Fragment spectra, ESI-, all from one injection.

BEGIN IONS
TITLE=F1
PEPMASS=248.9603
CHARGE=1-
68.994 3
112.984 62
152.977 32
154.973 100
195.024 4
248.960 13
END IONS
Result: Likely inorganic or metal-containing ion. Elutes at 29.4 min. Collision energy 21.5.

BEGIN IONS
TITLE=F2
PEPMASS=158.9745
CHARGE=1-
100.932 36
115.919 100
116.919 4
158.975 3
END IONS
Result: Likely inorganic or metal-containing ion. Elutes at 29.4 min. Collision energy 21.5.

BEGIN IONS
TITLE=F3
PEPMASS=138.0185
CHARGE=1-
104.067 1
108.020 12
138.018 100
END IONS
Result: Likely inorganic or metal-containing ion. This scan alone may not settle the call. Elutes at 29.4 min. Collision energy 21.5.

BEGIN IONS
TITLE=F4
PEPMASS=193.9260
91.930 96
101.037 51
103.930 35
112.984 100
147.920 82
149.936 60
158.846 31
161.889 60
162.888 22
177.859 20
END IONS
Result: Likely inorganic or metal-containing ion. The spectrum may be mixed. Elutes at 29.4 min. Collision energy 21.5.

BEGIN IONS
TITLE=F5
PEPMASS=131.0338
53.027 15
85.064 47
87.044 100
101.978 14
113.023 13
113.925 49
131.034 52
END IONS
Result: Losses from the precursor: H2O to 113.023, CO2 to 87.044. Formula: undetermined. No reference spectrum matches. Elutes at 29.4 min. Collision energy 21.5.

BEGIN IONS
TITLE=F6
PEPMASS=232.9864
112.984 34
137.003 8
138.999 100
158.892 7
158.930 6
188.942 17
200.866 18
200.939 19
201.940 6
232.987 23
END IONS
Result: Likely inorganic or metal-containing ion. The spectrum may be mixed. Elutes at 29.4 min. Collision energy 21.5.

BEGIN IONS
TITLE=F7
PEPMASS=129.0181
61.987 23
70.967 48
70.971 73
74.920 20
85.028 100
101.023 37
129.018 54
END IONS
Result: Losses from the precursor: CO to 101.023, CO2 to 85.028. Formula: undetermined. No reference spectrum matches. The spectrum may be mixed. Elutes at 29.4 min. Collision energy 21.5.

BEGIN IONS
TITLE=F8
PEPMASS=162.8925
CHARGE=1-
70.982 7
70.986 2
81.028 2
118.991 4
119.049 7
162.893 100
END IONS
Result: Likely inorganic or metal-containing ion. This scan alone may not settle the call. The spectrum may be mixed. Elutes at 29.4 min. Collision energy 21.5.

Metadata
Organism: Solanum lycopersicum
Acquired on: Thermo Q Exactive Plus Orbitrap
Method: C30 reversed phase, negative mode
Treatment: hypoxia (48 h waterlogging)
Extract: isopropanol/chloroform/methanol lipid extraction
Material: roots
Strain: Moneymaker
Project: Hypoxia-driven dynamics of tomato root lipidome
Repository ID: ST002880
